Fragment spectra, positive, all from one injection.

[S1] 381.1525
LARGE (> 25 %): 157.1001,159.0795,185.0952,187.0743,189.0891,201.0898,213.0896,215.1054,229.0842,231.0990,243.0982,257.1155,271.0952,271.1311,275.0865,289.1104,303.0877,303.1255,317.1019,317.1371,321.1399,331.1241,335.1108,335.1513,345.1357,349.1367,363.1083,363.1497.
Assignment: Reads as calcium adduct ion (CaC14H31NO6S+). Confidence 0.67. Retention 4.8 min.

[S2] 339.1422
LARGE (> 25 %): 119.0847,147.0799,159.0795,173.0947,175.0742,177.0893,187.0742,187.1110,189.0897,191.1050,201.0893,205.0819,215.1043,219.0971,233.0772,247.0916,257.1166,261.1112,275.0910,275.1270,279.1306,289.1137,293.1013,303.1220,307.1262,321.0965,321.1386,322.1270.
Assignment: Losses from the precursor: 2 H2O to 303.1220, C2H6O to 293.1013, CH2O2 + H2O to 275.1270, C6H12O6 to 159.0795. Low-mass fragments fit 119.0847 C9H11+. Formula: undetermined. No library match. Retention 4.9 min.

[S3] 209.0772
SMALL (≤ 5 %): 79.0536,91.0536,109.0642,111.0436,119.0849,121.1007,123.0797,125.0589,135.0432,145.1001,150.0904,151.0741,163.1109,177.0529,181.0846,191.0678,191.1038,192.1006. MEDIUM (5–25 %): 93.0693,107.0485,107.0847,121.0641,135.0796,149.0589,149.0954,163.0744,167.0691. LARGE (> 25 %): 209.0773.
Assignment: Tentative composition C9H14NaO4+. Confidence 0.58. Retention 4.7 min.
Peak assignments: 209.0773: precursor; 191.0678: C9H12NaO3+; 177.0529: C8H10NaO3+; 167.0691: C9H11O3+; 151.0741: C9H11O2+; 149.0589: C9H9O2+; 135.0796: C9H11O+; 135.0432: C8H7O2+; 125.0589: C7H9O2+; 123.0797: C8H11O+; 121.0641: C8H9O+; 111.0436: C6H7O2+; 109.0642: C7H9O+; 107.0847: C8H11+; 107.0485: C7H7O+; 93.0693: C7H9+; 91.0536: C7H7+; 79.0536: C6H7+

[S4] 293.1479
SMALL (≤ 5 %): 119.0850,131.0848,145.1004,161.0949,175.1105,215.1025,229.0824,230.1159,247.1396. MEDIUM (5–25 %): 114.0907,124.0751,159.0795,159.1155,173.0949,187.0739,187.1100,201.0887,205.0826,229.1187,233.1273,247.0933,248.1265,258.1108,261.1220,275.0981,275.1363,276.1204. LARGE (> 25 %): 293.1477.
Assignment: The ion is C15H21N2O4+. A better scan would help confirm this. Confidence 0.93. Retention 4.7 min.
Peak assignments: 293.1477: precursor; 261.1220: C14H17N2O3+; 258.1108: C15H16NO3+; 248.1265: C14H18NO3+; 233.1273: C13H17N2O2+; 230.1159: C14H16NO2+; 229.1187: C10H17N2O4+; 215.1025: C9H15N2O4+; 187.1100: C13H15O+; 187.0739: C12H11O2+; 175.1105: C12H15O+; 173.0949: C12H13O+; 161.0949: C11H13O+; 159.1155: C12H15+; 159.0795: C11H11O+; 145.1004: C11H13+; 131.0848: C10H11+; 124.0751: C7H10NO+; 119.0850: C9H11+; 114.0907: C6H12NO+

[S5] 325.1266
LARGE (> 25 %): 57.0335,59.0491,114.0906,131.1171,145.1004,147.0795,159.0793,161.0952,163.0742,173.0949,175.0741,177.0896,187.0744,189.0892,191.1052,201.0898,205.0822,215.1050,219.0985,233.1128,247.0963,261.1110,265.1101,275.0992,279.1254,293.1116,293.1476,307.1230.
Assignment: Reads as metal adduct ion. Confidence 0.54. Retention 4.8 min.

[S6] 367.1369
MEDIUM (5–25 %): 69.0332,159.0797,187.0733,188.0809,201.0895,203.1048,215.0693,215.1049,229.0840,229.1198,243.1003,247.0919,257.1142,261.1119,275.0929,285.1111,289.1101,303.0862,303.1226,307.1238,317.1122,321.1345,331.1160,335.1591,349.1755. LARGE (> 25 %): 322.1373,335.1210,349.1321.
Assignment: C18H23O8+; most likely C18H22O8 as [M+H]+. No structure assigned. Retention 4.8 min.

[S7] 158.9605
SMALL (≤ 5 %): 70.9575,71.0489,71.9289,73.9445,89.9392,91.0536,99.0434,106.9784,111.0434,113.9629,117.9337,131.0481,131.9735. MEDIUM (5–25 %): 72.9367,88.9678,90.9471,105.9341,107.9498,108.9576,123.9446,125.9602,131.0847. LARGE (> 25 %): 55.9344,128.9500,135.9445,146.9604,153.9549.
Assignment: Reads as inorganic or metal-containing ion. Confidence 0.80. Retention 4.8 min.

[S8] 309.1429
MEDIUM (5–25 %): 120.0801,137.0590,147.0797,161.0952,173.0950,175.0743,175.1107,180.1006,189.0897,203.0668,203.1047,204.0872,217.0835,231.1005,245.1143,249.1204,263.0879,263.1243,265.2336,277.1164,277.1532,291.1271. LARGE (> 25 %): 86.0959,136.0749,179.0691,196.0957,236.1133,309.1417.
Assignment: C15H21N2O5+; most likely C15H20N2O5 as [M+H]+. No structure assigned. Class: Carboxylic acids and derivatives. Confidence 0.87. Retention 4.9 min.
Peak assignments: 309.1417: precursor; 277.1164: C14H17N2O4+; 231.1005: C14H15O3+; 204.0872: C8H14NO5+; 203.0668: C7H11N2O5+; 196.0957: C10H14NO3+; 189.0897: C12H13O2+; 180.1006: C10H14NO2+; 179.0691: C10H11O3+; 175.1107: C12H15O+; 175.0743: C11H11O2+; 173.0950: C12H13O+; 161.0952: C11H13O+; 147.0797: C10H11O+; 137.0590: C8H9O2+; 136.0749: C8H10NO+; 120.0801: C8H10N+; 86.0959: C5H12N+

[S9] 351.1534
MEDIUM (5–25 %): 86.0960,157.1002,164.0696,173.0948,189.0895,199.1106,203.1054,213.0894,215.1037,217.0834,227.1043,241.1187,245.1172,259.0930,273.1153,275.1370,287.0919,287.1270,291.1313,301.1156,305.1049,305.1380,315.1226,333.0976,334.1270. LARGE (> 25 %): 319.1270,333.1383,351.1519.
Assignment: The ion is C17H23N2O6+. A better scan would help confirm this. Confidence 0.95. Retention 4.8 min.
Peak assignments: 351.1519: precursor; 334.1270: C17H20NO6+; 319.1270: C16H19N2O5+; 301.1156: C16H17N2O4+; 291.1313: C15H19N2O4+; 287.0919: C16H15O5+; 275.1370: C15H19N2O3+; 259.0930: C10H15N2O6+; 245.1172: C15H17O3+; 241.1187: C11H17N2O4+; 213.0894: C14H13O2+; 203.1054: C13H15O2+; 199.1106: C14H15O+; 189.0895: C12H13O2+; 173.0948: C12H13O+; 164.0696: C9H10NO2+; 157.1002: C12H13+; 86.0960: C5H12N+

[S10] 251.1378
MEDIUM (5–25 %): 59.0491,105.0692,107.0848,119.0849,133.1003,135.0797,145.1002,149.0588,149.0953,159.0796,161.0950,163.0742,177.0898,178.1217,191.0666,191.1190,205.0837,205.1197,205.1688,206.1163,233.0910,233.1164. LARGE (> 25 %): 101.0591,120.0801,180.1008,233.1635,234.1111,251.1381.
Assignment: C13H19N2O3+; most likely C13H18N2O3 as [M+H]+. No structure assigned. Confidence 0.79. Retention 4.7 min.
Peak assignments: 251.1381: precursor; 234.1111: C13H16NO3+; 206.1163: C12H16NO2+; 180.1008: C10H14NO2+; 178.1217: C11H16NO+; 177.0898: C11H13O2+; 163.0742: C10H11O2+; 161.0950: C11H13O+; 159.0796: C11H11O+; 149.0953: C10H13O+; 149.0588: C9H9O2+; 145.1002: C11H13+; 135.0797: C9H11O+; 133.1003: C10H13+; 120.0801: C8H10N+; 119.0849: C9H11+; 107.0848: C8H11+; 105.0692: C8H9+; 101.0591: C5H9O2+; 59.0491: C3H7O+

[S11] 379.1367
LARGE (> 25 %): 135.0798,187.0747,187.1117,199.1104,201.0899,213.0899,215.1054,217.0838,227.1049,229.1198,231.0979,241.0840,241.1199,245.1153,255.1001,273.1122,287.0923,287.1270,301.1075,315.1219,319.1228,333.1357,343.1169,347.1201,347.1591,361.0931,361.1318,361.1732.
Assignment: Losses from the precursor: 2 H2O to 343.1169, CH2O2 + H2O to 315.1219, C6H10O5 to 217.0838. Formula: undetermined. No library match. Retention 4.8 min.

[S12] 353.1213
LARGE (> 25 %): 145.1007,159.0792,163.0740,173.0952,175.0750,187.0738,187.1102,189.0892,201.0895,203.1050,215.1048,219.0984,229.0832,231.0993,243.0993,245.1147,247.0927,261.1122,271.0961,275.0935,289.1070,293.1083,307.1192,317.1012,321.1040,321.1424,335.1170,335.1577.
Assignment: Tentative composition C17H21O8+. Confidence 0.60. Retention 4.7 min.
Peak assignments: 317.1012: C17H17O6+; 289.1070: C16H17O5+; 271.0961: C16H15O4+; 261.1122: C15H17O4+; 243.0993: C15H15O3+; 215.1048: C14H15O2+; 203.1050: C13H15O2+; 201.0895: C13H13O2+; 187.1102: C13H15O+; 187.0738: C12H11O2+; 175.0750: C11H11O2+; 173.0952: C12H13O+; 163.0740: C10H11O2+; 159.0792: C11H11O+; 145.1007: C11H13+

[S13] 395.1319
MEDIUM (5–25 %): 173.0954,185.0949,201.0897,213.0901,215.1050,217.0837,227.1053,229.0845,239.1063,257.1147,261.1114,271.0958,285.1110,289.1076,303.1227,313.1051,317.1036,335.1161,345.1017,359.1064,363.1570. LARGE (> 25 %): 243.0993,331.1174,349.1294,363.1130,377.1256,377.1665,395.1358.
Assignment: Losses from the precursor: CH2O2 + H2O to 331.1174. Formula: undetermined. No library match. Retention 4.8 min.

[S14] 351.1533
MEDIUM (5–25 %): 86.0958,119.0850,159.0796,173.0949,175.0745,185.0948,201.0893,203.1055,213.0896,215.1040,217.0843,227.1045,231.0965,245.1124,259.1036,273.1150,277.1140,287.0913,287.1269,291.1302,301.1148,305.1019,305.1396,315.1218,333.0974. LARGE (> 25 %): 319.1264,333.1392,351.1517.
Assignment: The ion is C17H23N2O6+. A better scan would help confirm this. Confidence 0.97. Retention 4.7 min.
Peak assignments: 351.1517: precursor; 319.1264: C16H19N2O5+; 305.1019: C16H17O6+; 287.0913: C16H15O5+; 259.1036: C11H17NO6+•; 245.1124: C10H17N2O5+; 231.0965: C9H15N2O5+; 217.0843: C13H13O3+; 213.0896: C14H13O2+; 203.1055: C13H15O2+; 201.0893: C13H13O2+; 185.0948: C13H13O+; 175.0745: C11H11O2+; 173.0949: C12H13O+; 159.0796: C11H11O+; 119.0850: C9H11+; 86.0958: C5H12N+

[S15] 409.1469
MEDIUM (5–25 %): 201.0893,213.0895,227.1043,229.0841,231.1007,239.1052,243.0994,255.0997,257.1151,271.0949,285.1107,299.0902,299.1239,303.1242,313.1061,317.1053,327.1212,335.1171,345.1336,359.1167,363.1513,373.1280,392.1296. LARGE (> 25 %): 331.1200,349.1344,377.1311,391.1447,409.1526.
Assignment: Losses from the precursor: C6H12O6 to 229.0841. Formula: undetermined. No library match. Retention 4.9 min.

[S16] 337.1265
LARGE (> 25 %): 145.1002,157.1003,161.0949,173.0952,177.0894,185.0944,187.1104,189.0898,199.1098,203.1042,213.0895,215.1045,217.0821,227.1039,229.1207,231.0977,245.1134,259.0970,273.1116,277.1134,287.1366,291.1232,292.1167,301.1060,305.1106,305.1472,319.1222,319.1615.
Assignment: Losses from the precursor: 2 H2O to 301.1060, CH2O2 + H2O to 273.1116, C6H8O6 to 161.0949. Low-mass fragments fit 157.1003 C12H13+, 145.1002 C11H13+. Formula: undetermined. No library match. Retention 4.8 min.

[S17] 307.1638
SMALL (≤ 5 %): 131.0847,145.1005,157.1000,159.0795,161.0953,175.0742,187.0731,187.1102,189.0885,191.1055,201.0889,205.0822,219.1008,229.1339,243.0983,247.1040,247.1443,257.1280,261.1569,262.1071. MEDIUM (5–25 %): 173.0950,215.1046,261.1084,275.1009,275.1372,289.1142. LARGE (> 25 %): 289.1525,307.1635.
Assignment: C16H23N2O4+; most likely C16H22N2O4 as [M+H]+. No structure assigned. Confidence 0.86. Retention 4.8 min.
Peak assignments: 307.1635: precursor; 289.1525: C16H21N2O3+; 275.1372: C15H19N2O3+; 262.1071: C14H16NO4+; 257.1280: C15H17N2O2+; 247.1443: C14H19N2O2+; 229.1339: C14H17N2O+; 219.1008: C13H15O3+; 191.1055: C12H15O2+; 187.1102: C13H15O+; 175.0742: C11H11O2+; 173.0950: C12H13O+; 161.0953: C11H13O+; 159.0795: C11H11O+; 157.1000: C12H13+; 145.1005: C11H13+; 131.0847: C10H11+

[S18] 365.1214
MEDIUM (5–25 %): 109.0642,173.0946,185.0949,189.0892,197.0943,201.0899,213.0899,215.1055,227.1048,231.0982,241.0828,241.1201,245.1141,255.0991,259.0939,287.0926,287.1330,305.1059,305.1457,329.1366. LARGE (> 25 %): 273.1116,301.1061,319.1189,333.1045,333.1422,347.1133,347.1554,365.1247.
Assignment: Tentative composition C18H21O8+. Possibly formed in the source. Confidence 0.85. Retention 4.8 min.
Peak assignments: 365.1247: precursor; 347.1133: C18H19O7+; 319.1189: C17H19O6+; 301.1061: C17H17O5+; 273.1116: C16H17O4+; 241.1201: C16H17O2+; 227.1048: C15H15O2+; 215.1055: C14H15O2+; 213.0899: C14H13O2+; 201.0899: C13H13O2+; 197.0943: C14H13O+; 189.0892: C12H13O2+; 185.0949: C13H13O+; 173.0946: C12H13O+; 109.0642: C7H9O+

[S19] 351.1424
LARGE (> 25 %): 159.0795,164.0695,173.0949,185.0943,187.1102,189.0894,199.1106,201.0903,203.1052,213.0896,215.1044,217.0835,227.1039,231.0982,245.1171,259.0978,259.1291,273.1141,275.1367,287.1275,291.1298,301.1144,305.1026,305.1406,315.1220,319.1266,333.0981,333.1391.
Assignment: Reads as calcium adduct ion (CaC18H28O2Cl+). Confidence 0.57. Retention 4.8 min.

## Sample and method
Source given for the study: environmental samples
Sample: extract: PPL solid-phase extraction; material: algae extract 5% in marine DOM; method: laboratory 16
Title: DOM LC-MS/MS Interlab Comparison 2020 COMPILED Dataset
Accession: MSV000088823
